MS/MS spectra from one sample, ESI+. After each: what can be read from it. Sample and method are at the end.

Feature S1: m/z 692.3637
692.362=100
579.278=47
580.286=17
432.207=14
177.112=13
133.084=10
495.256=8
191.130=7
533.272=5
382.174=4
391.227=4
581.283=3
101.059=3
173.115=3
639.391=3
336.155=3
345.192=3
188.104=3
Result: Ion C35H51N5NaO8+, likely [M+Na]+ of C35H51N5O8; structure open. Class: Polypeptides. This ion alone may not settle the call. tR 7.7 min.
Fragment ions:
692.362 precursor
580.286 C31H43NNaO8+
579.278 C29H40N4NaO7+
533.272 C28H38N4NaO5+
495.256 C25H36N4NaO5+
391.227 C26H31O3+
382.174 C19H25N3NaO4+
191.130 C12H17NO+•
188.104 C10H15NNaO+
101.059 C5H9O2+

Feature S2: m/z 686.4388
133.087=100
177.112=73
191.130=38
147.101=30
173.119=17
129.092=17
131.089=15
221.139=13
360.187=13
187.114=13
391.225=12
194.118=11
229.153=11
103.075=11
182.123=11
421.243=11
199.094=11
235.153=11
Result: Small ions: 129.092 C7H13O2+. Formula: undetermined. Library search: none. tR 7.5 min.

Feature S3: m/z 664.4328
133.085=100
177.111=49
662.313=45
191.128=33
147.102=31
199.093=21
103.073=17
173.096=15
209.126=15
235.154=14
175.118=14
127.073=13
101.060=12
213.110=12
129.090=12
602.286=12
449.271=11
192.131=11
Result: Small ions: 147.102 C7H15O3+, 101.060 C5H9O2+. Formula: undetermined. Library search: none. tR 7.5 min.

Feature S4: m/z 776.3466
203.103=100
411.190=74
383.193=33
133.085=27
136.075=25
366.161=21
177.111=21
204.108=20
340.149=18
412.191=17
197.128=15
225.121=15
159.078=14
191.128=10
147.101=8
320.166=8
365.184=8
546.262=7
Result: Ion C35H50N7O13+, likely [M+H]+ of C35H49N7O13; structure open. Class: Polypeptides. tR 7.4 min.
Fragment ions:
546.262 C19H40N5O13+
411.190 C23H27N2O5+
383.193 C17H27N4O6+
340.149 C15H22N3O6+
320.166 C10H22N7O5+
203.103 C8H15N2O4+
197.128 C10H17N2O2+
177.111 C8H17O4+
147.101 C7H15O3+
136.075 C8H10NO+
133.085 C6H13O3+

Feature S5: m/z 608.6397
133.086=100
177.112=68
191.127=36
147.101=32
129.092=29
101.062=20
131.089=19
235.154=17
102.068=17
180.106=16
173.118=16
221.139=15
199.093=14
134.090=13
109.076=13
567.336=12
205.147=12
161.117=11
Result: Small ions: 173.118 C9H17O3+, 161.117 C8H17O3+, 133.086 C6H13O3+, 129.092 C7H13O2+, 109.076 C6H9N2+. Possible markers: 133.086 (polyethylene glycol unit). Formula: undetermined. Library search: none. tR 7.3 min.

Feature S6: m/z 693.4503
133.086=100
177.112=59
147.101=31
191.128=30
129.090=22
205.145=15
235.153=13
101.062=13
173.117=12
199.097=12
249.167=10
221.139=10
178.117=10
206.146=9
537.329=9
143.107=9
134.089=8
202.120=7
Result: Small ions: 173.117 C9H17O3+, 143.107 C8H15O2+. Formula: undetermined. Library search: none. tR 7.5 min.

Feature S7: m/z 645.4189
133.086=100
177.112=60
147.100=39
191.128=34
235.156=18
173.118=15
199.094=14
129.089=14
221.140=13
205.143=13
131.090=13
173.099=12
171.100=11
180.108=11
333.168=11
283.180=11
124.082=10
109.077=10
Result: Small ions: 133.086 C6H13O3+. Possible markers: 133.086 (polyethylene glycol unit). Formula: undetermined. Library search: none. tR 7.4 min.

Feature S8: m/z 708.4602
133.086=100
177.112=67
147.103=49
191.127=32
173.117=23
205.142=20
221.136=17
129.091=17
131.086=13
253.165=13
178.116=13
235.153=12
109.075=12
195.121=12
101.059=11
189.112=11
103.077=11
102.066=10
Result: Small ions: 173.117 C9H17O3+, 109.075 C6H9N2+, 102.066 C3H8N3O+. Formula: undetermined. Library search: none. tR 7.5 min.

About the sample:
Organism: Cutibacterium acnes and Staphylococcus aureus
MS platform: maXis
Extract: methanol-water (4:1)
Strain: KPA171202 and JE2
Setting: anaerobic
Treatment: coculture
Material: culture XAD16 extract
Method: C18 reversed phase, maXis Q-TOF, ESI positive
Medium: BHI with XAD16
Title: C.acnes and S.aureus BHI coculture Pre XAD
